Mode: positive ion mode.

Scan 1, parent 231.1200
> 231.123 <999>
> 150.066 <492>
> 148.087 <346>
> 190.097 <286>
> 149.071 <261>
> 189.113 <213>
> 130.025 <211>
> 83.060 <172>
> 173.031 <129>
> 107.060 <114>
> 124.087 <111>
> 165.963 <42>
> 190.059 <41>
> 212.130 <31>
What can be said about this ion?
Unassigned. RT = 316 s

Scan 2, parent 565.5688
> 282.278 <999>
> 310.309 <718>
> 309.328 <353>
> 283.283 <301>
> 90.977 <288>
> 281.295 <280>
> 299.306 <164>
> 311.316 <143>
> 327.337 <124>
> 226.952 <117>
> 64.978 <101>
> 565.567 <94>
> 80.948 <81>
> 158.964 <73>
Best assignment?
[M+H]+ of C36H72N2O2; probably N-[2-(hexadecanoylamino)ethyl]octadecanamide, CCCCCCCCCCCCCCCCCC(=O)NCCNC(=O)CCCCCCCCCCCCCCC or a near isomer. (p = 0.72). RT = 316 s.
Candidates for C36H72N2O2 [M+H]+, with the chance of each: 72% N-[2-(hexadecanoylamino)ethyl]octadecanamide, CCCCCCCCCCCCCCCCCC(=O)NCCNC(=O)CCCCCCCCCCCCCCC; 28% none of these
Fragment ions: 565.567 = precursor; 327.337 = C20H43N2O+; 310.309 = C20H40NO+; 309.328 = C20H41N2+; 299.306 = C18H39N2O+; 282.278 = C18H36NO+; 281.295 = C18H37N2+

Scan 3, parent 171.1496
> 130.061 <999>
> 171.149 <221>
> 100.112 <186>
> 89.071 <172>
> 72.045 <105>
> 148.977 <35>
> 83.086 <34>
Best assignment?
Ion C9H19N2O+, likely [M+H]+ of C9H18N2O; structure open. Much of the strong signal is not assigned to this ion. RT = 317 s

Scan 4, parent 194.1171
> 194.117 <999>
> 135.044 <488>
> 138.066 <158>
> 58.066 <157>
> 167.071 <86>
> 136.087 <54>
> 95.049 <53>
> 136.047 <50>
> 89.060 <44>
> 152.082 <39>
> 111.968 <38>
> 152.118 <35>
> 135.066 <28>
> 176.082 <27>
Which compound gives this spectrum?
Ion C11H16NO2+, likely [M+H]+ of C11H15NO2; structure open. This scan alone may not settle the call. (p = 0.78). RT = 318 s.
Fragment ions: 194.117 = precursor; 135.044 = C8H7O2+ loss of C3H9N; 95.049 = C6H7O+ loss of C5H9NO; 58.066 = C3H8N+

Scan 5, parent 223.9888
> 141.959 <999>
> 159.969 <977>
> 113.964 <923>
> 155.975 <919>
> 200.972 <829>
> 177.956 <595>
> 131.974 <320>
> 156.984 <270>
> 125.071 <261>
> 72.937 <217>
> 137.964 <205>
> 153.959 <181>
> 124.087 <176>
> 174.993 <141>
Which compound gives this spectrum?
Reads as inorganic or metal-containing ion. (p = 0.80). RT = 319 s

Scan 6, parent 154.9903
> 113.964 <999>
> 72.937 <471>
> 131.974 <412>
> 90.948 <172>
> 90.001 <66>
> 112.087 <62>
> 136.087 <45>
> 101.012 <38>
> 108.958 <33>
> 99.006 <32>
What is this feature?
Reads as inorganic or metal-containing ion. (p = 0.80). RT = 320 s

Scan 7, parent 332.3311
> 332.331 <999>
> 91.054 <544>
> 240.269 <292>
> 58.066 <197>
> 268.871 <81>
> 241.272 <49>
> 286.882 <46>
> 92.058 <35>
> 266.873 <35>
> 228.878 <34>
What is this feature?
[M]+ of C23H42N; probably Benzyl-dimethyl-tetradecylammonium, CCCCCCCCCCCCCC[N+](C)(C)Cc1ccccc1 or a near isomer. This scan alone may not settle the call. (p = 0.74). RT = 320 s.
Candidates for C23H42N [M]+, with the chance of each: 74% Benzyl-dimethyl-tetradecylammonium, CCCCCCCCCCCCCC[N+](C)(C)Cc1ccccc1; 26% none of these
Fragment ions: 332.331 = precursor; 240.269 = C16H34N+ loss of C7H8; 91.054 = C7H7+; 58.066 = C3H8N+

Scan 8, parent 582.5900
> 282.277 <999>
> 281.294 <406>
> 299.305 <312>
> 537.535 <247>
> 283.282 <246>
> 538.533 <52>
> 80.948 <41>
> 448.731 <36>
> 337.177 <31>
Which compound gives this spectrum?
Ion formula probably C36H76N3O2+. RT = 323 s

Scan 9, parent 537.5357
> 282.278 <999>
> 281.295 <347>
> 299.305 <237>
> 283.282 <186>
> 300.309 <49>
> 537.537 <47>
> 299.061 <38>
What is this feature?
Tentatively N-[2-(hexadecanoylamino)ethyl]hexadecanamide, CCCCCCCCCCCCCCCC(=O)NCCNC(=O)CCCCCCCCCCCCCCC or a related isomer (C34H68N2O2, [M+H]+). Likely class: Fatty Acyls. (p = 0.68). RT = 324 s.
Candidates for C34H68N2O2 [M+H]+, with the chance of each: 68% N-[2-(hexadecanoylamino)ethyl]hexadecanamide, CCCCCCCCCCCCCCCC(=O)NCCNC(=O)CCCCCCCCCCCCCCC; 32% none of these
Fragment ions: 537.537 = precursor; 299.305 = C18H39N2O+; 282.278 = C18H36NO+; 281.295 = C18H37N2+

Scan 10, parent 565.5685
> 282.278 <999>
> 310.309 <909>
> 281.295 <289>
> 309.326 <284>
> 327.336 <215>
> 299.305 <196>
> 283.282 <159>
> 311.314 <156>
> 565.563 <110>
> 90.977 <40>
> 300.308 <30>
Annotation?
[M+H]+ of C36H72N2O2; probably N-[2-(hexadecanoylamino)ethyl]octadecanamide, CCCCCCCCCCCCCCCCCC(=O)NCCNC(=O)CCCCCCCCCCCCCCC or a near isomer. Likely class: Fatty Acyls. (p = 0.73). RT = 327 s.
Candidates for C36H72N2O2 [M+H]+, with the chance of each: 73% N-[2-(hexadecanoylamino)ethyl]octadecanamide, CCCCCCCCCCCCCCCCCC(=O)NCCNC(=O)CCCCCCCCCCCCCCC; 27% none of these
Fragment ions: 565.563 = precursor; 327.336 = C20H43N2O+; 310.309 = C20H40NO+; 309.326 = C20H41N2+; 299.305 = C18H39N2O+; 282.278 = C18H36NO+; 281.295 = C18H37N2+

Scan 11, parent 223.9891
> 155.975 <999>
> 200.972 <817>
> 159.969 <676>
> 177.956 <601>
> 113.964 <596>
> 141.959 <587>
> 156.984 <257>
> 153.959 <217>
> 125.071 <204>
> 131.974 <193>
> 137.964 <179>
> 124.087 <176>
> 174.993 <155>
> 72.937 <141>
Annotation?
Reads as inorganic or metal-containing ion. (p = 0.80). RT = 332 s

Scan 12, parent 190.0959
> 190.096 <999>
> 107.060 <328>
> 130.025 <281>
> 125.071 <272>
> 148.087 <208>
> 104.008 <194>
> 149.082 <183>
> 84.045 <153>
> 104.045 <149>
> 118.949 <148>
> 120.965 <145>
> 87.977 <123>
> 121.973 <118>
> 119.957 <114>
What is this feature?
Unassigned. RT = 334 s

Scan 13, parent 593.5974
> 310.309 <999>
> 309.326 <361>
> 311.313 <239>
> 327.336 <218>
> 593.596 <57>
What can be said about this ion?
[M+H]+ of C38H76N2O2; probably CCCCCCCCCCCCCCCCCC(=O)NCCNC(=O)CCCCCCCCCCCCCCCCC or a near isomer. Likely class: Fatty Acyls. (p = 0.75). RT = 335 s.
Candidates for C38H76N2O2 [M+H]+, with the chance of each: 75% CCCCCCCCCCCCCCCCCC(=O)NCCNC(=O)CCCCCCCCCCCCCCCCC; 25% none of these
Fragment ions: 593.596 = precursor; 327.336 = C20H43N2O+; 310.309 = C20H40NO+; 309.326 = C20H41N2+

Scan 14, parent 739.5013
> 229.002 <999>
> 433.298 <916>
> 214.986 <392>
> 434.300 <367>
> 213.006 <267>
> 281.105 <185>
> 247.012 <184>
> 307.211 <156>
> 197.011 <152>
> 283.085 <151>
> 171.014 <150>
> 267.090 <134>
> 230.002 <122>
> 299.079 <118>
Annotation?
Ion C42H67N4O7+, likely [M+H]+ of C42H66N4O7; structure open. This scan alone may not settle the call. (p = 0.82). RT = 337 s.
Candidates for C42H66N4O7 [M+H]+, with the chance of each: 15% CCCCCC=CCC=CCCCCCCCC(=O)NC(C(=O)NC(C(=O)NC(Cc1ccccc1)C(=O)N1CCCC1C(=O)O)C(C)CC)C(C)O (in silico); 85% none of these
Fragment ions: 433.298 = C27H37N4O+; 283.085 = C19H11N2O+; 267.090 = C19H11N2+; 171.014 = C4H3N4O4+

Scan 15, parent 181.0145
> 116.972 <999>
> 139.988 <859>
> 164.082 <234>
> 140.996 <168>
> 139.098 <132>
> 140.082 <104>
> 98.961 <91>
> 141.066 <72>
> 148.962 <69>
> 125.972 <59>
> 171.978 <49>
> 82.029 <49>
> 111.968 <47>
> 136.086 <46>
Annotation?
Reads as nickel adduct ion (NiC6H9N3+). (p = 0.54). RT = 341 s

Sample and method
Mass spectrometer: Q Exactive
Sample metadata: run type: blank
Project: ONR MouseStudy
Keywords: Sleep Disruption
